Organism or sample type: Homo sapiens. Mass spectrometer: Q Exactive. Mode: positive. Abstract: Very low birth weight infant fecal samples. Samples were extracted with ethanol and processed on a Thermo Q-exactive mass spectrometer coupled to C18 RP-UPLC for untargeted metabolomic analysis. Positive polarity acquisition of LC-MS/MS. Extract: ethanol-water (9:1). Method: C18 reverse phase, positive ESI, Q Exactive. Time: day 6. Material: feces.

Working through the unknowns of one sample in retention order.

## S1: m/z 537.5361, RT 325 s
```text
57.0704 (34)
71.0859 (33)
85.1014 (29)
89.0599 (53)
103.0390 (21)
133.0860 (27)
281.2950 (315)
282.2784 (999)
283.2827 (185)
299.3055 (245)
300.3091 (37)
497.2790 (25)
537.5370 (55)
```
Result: Tentatively N-[2-(hexadecanoylamino)ethyl]hexadecanamide, CCCCCCCCCCCCCCCC(=O)NCCNC(=O)CCCCCCCCCCCCCCC or a related isomer (C34H68N2O2, [M+H]+). Likely class: Fatty Acyls.
Peak formulas, by exact mass: m/z 537.5370 precursor; m/z 299.3055 C18H39N2O+; m/z 282.2784 C18H36NO+; m/z 281.2950 C18H37N2+
Ranked candidates for C34H68N2O2 [M+H]+: 0.67 N-[2-(hexadecanoylamino)ethyl]hexadecanamide, CCCCCCCCCCCCCCCC(=O)NCCNC(=O)CCCCCCCCCCCCCCC; 0.33 other

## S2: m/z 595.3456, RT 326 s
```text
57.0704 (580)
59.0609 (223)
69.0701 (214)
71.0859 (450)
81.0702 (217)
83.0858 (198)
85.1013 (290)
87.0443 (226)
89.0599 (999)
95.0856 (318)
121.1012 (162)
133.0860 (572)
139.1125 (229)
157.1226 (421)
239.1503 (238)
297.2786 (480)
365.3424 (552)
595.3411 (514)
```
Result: By mass alone: 139.1125 C9H15O+, 121.1012 C9H13+, 95.0856 C7H11+, 89.0599 C4H9O2+, 87.0443 C4H7O2+, 85.1013 C6H13+, 83.0858 C6H11+, 81.0702 C6H9+, 71.0859 C5H11+, 69.0701 C5H9+, 59.0609 C2H7N2+, 57.0704 C4H9+. Often a marker: 89.0599 (polyethylene glycol unit); isomers are possible.

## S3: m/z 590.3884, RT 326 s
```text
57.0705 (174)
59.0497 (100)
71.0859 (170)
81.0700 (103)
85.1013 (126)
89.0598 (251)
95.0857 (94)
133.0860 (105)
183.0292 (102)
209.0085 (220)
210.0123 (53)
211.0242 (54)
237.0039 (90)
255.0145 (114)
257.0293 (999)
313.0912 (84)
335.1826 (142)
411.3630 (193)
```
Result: By mass alone: 95.0857 C7H11+, 89.0598 C4H9O2+, 85.1013 C6H13+, 81.0700 C6H9+, 71.0859 C5H11+, 59.0497 C3H7O+, 57.0705 C4H9+. Often a marker: 89.0598 (polyethylene glycol unit); isomers are possible.

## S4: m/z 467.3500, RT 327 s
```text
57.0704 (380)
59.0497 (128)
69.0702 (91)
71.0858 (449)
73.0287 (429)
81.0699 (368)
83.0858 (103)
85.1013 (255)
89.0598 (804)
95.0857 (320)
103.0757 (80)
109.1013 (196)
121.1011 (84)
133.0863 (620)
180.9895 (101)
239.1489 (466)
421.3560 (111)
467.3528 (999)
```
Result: Likely formula C29H48O3 ([M+Na]+, ion C29H48NaO3+). This ion alone may not settle the call.
Peak formulas, by exact mass: m/z 467.3528 precursor; m/z 121.1011 C9H13+; m/z 109.1013 C8H13+; m/z 103.0757 C5H11O2+; m/z 95.0857 C7H11+; m/z 85.1013 C6H13+; m/z 83.0858 C6H11+; m/z 81.0699 C6H9+; m/z 73.0287 C3H5O2+; m/z 71.0858 C5H11+; m/z 69.0702 C5H9+; m/z 59.0497 C3H7O+; m/z 57.0704 C4H9+

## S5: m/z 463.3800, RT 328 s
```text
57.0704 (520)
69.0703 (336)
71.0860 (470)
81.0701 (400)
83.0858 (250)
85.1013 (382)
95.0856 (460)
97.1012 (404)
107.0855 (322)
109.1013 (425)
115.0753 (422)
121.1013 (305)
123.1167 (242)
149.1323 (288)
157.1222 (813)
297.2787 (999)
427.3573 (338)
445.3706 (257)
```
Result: Likely formula C29H50O4 ([M+H]+, ion C29H51O4+). This scan alone may not settle the call.
Peak formulas, by exact mass: m/z 445.3706 C29H49O3+ (loss of H2O); m/z 427.3573 C29H47O2+ (loss of 2 H2O); m/z 297.2787 C19H37O2+; m/z 157.1222 C9H17O2+; m/z 149.1323 C11H17+; m/z 123.1167 C9H15+; m/z 121.1013 C9H13+; m/z 115.0753 C6H11O2+; m/z 109.1013 C8H13+; m/z 107.0855 C8H11+; m/z 97.1012 C7H13+; m/z 95.0856 C7H11+; m/z 85.1013 C6H13+; m/z 83.0858 C6H11+; m/z 81.0701 C6H9+; m/z 71.0860 C5H11+; m/z 69.0703 C5H9+; m/z 57.0704 C4H9+
Ranked candidates for C29H50O4 [M+H]+: 0.25 CCC(CCC(C)C1CCC2C3COC(=O)C4CC(O)C(O)CC4(C)C3CCC12C)C(C)C; 0.13 5alpha,6beta-dihydroxycholestan-3beta-yl acetate, CC(=O)OC1CCC2(C)C3CCC4(C)C(C(C)CCCC(C)C)CCC4C3CC(O)C2(O)C1; 0.04 CC(=O)OC1CC2C3CCC(C(C)CCCC(C)C)C3(C)CCC2C2(C)CCC(O)CC12O; 0.58 other

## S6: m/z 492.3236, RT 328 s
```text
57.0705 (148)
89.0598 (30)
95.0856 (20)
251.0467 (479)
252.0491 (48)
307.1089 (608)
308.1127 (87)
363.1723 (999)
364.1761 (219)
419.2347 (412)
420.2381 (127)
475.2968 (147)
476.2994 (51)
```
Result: [M+NH4]+ of C28H43O4P; best candidate, uncertain: bis(2,4-ditert-butylphenyl) hydrogen phosphate, CC(C)(C)c1ccc(OP(=O)(O)Oc2ccc(C(C)(C)C)cc2C(C)(C)C)c(C(C)(C)C)c1. Likely class: Organic phosphoric acids and derivatives.
Peak formulas, by exact mass: m/z 475.2968 C28H44O4P+ (loss of NH3); m/z 419.2347 C24H36O4P+ (loss of C4H11N); m/z 363.1723 C20H28O4P+; m/z 307.1089 C16H20O4P+; m/z 251.0467 C12H12O4P+; m/z 57.0705 C4H9+
Ranked candidates for C28H43O4P [M+NH4]+: 0.64 bis(2,4-ditert-butylphenyl) hydrogen phosphate, CC(C)(C)c1ccc(OP(=O)(O)Oc2ccc(C(C)(C)C)cc2C(C)(C)C)c(C(C)(C)C)c1; 0.04 bis(2,6-ditert-butylphenyl) hydrogen phosphate, CC(C)(C)c1cccc(C(C)(C)C)c1OP(=O)(O)Oc1c(C(C)(C)C)cccc1C(C)(C)C; 0.03 bis(3,5-ditert-butylphenyl) hydrogen phosphate, CC(C)(C)c1cc(OP(=O)(O)Oc2cc(C(C)(C)C)cc(C(C)(C)C)c2)cc(C(C)(C)C)c1; 0.29 other

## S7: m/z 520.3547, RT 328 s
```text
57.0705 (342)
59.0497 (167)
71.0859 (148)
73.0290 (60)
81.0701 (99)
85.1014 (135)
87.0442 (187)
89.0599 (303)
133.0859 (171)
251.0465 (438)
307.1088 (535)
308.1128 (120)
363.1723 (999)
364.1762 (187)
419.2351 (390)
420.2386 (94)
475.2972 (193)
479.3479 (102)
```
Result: [M+NH4]+ of C30H47O4P; best candidate, uncertain: bis(2,4-ditert-butylphenyl) ethyl phosphate, CCOP(=O)(Oc1ccc(C(C)(C)C)cc1C(C)(C)C)Oc1ccc(C(C)(C)C)cc1C(C)(C)C.
Peak formulas, by exact mass: m/z 475.2972 C28H44O4P+ (loss of C2H7N); m/z 419.2351 C24H36O4P+; m/z 363.1723 C20H28O4P+; m/z 307.1088 C16H20O4P+; m/z 251.0465 C12H12O4P+; m/z 85.1014 C6H13+; m/z 81.0701 C6H9+; m/z 71.0859 C5H11+; m/z 59.0497 C3H7O+; m/z 57.0705 C4H9+
Ranked candidates for C30H47O4P [M+NH4]+: 0.62 bis(2,4-ditert-butylphenyl) ethyl phosphate, CCOP(=O)(Oc1ccc(C(C)(C)C)cc1C(C)(C)C)Oc1ccc(C(C)(C)C)cc1C(C)(C)C; 0.38 other

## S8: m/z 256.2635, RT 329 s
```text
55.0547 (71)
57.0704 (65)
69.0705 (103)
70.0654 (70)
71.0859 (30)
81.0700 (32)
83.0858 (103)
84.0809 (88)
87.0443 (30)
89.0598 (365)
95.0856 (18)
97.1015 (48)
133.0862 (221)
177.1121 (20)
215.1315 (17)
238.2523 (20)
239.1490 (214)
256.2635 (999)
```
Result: Likely formula C16H33NO ([M+H]+, ion C16H34NO+).

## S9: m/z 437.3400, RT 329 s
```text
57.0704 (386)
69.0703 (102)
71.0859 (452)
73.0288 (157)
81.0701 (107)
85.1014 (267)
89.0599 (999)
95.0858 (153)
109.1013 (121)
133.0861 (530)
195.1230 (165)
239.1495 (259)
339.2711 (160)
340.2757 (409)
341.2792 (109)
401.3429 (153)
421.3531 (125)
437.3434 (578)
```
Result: By mass alone: 109.1013 C8H13+, 95.0858 C7H11+, 89.0599 C4H9O2+, 85.1014 C6H13+, 81.0701 C6H9+, 73.0288 C3H5O2+, 71.0859 C5H11+, 69.0703 C5H9+, 57.0704 C4H9+. Often a marker: 89.0599 (polyethylene glycol unit); isomers are possible.

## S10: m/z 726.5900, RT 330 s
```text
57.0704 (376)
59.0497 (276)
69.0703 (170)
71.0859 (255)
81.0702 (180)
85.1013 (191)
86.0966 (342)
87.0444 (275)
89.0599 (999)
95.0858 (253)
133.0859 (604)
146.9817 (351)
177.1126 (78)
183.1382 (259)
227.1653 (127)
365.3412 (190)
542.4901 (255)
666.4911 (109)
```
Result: By mass alone: 95.0858 C7H11+, 89.0599 C4H9O2+, 87.0444 C4H7O2+, 86.0966 C5H12N+, 85.1013 C6H13+, 81.0702 C6H9+, 71.0859 C5H11+, 69.0703 C5H9+, 59.0497 C3H7O+, 57.0704 C4H9+. Often a marker: 89.0599 (polyethylene glycol unit), 86.0966 (leucine or isoleucine immonium); isomers are possible.

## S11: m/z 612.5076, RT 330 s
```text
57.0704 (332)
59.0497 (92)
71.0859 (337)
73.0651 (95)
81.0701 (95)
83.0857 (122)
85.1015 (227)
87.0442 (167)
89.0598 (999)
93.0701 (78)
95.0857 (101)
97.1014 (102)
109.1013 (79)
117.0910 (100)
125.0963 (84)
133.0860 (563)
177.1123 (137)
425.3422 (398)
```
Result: Likely formula C32H66O9 ([M+NH4]+, ion C32H70NO9+).
Peak formulas, by exact mass: m/z 125.0963 C8H13O+; m/z 117.0910 C6H13O2+; m/z 109.1013 C8H13+; m/z 97.1014 C7H13+; m/z 95.0857 C7H11+; m/z 93.0701 C7H9+; m/z 87.0442 C4H7O2+; m/z 85.1015 C6H13+; m/z 83.0857 C6H11+; m/z 81.0701 C6H9+; m/z 73.0651 C4H9O+; m/z 71.0859 C5H11+; m/z 59.0497 C3H7O+; m/z 57.0704 C4H9+
Ranked candidates for C32H66O9 [M+NH4]+: 0.47 CCCCCCCCCCCCCCCCOCCOCCOCCOCCOCCOCCOCCOCCO; 0.53 other

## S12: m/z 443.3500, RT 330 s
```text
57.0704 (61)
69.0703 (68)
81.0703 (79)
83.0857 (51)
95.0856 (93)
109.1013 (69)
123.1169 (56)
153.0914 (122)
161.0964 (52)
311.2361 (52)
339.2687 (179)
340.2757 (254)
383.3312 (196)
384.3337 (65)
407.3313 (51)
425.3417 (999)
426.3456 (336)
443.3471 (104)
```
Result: Likely formula C29H46O3 ([M+H]+, ion C29H47O3+).
Peak formulas, by exact mass: m/z 443.3471 precursor; m/z 425.3417 C29H45O2+ (loss of H2O); m/z 407.3313 C29H43O+ (loss of 2 H2O); m/z 383.3312 C27H43O+ (loss of C2H4O2); m/z 340.2757 C24H36O+•; m/z 339.2687 C24H35O+; m/z 311.2361 C22H31O+; m/z 161.0964 C11H13O+; m/z 153.0914 C9H13O2+; m/z 123.1169 C9H15+; m/z 109.1013 C8H13+; m/z 95.0856 C7H11+; m/z 83.0857 C6H11+; m/z 81.0703 C6H9+; m/z 69.0703 C5H9+; m/z 57.0704 C4H9+
Ranked candidates for C29H46O3 [M+H]+: 0.24 7-Oxocholesteryl acetate, CC(=O)OC1CCC2(C)C(=CC(=O)C3C2CCC2(C)C(C(C)CCCC(C)C)CCC32)C1; 0.04 CC(=O)C1(O)CCC2(C)C(=CC(=O)C3C2CCC2(C)C(C(C)CCCC(C)C)CCC32)C1; 0.72 other

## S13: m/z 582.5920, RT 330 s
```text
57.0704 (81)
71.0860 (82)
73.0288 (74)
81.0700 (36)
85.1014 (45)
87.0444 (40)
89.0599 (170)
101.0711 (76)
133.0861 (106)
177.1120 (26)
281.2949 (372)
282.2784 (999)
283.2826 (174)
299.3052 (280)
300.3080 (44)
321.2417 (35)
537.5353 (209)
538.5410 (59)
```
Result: Ion formula probably C36H76N3O2+.
Peak formulas, by exact mass: m/z 537.5353 C34H69N2O2+ (loss of C2H7N); m/z 299.3052 C18H39N2O+; m/z 282.2784 C18H36NO+; m/z 281.2949 C18H37N2+; m/z 101.0711 C4H9N2O+; m/z 85.1014 C6H13+; m/z 73.0288 C3H5O2+; m/z 71.0860 C5H11+; m/z 57.0704 C4H9+
Ranked candidates for C36H72N2O2 [M+NH4]+: 0.16 N-[2-(hexadecanoylamino)ethyl]octadecanamide, CCCCCCCCCCCCCCCCCC(=O)NCCNC(=O)CCCCCCCCCCCCCCC; 0.84 other

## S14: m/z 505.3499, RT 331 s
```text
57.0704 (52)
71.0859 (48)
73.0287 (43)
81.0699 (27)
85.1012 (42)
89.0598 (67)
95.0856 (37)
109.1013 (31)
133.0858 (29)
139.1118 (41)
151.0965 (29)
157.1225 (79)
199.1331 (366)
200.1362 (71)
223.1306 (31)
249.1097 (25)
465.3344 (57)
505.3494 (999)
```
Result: Likely formula C28H50O6 ([M+Na]+, ion C28H50NaO6+). This ion alone may not settle the call.
Peak formulas, by exact mass: m/z 505.3494 precursor; m/z 249.1097 C12H18NaO4+; m/z 223.1306 C11H20NaO3+; m/z 199.1331 C11H19O3+; m/z 157.1225 C9H17O2+; m/z 151.0965 C6H15O4+; m/z 139.1118 C9H15O+; m/z 109.1013 C8H13+; m/z 95.0856 C7H11+; m/z 85.1012 C6H13+; m/z 81.0699 C6H9+; m/z 73.0287 C3H5O2+; m/z 71.0859 C5H11+; m/z 57.0704 C4H9+

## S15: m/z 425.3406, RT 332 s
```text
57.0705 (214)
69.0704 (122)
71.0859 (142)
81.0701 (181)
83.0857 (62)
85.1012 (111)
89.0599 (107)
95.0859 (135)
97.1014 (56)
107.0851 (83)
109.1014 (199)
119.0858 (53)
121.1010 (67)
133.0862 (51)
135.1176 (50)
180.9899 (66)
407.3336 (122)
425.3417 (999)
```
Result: Ion formula probably C29H45O2+.
Peak formulas, by exact mass: m/z 425.3417 precursor; m/z 407.3336 C29H43O+ (loss of H2O); m/z 135.1176 C10H15+; m/z 121.1010 C9H13+; m/z 119.0858 C9H11+; m/z 109.1014 C8H13+; m/z 107.0851 C8H11+; m/z 97.1014 C7H13+; m/z 95.0859 C7H11+; m/z 85.1012 C6H13+; m/z 83.0857 C6H11+; m/z 81.0701 C6H9+; m/z 71.0859 C5H11+; m/z 69.0704 C5H9+; m/z 57.0705 C4H9+
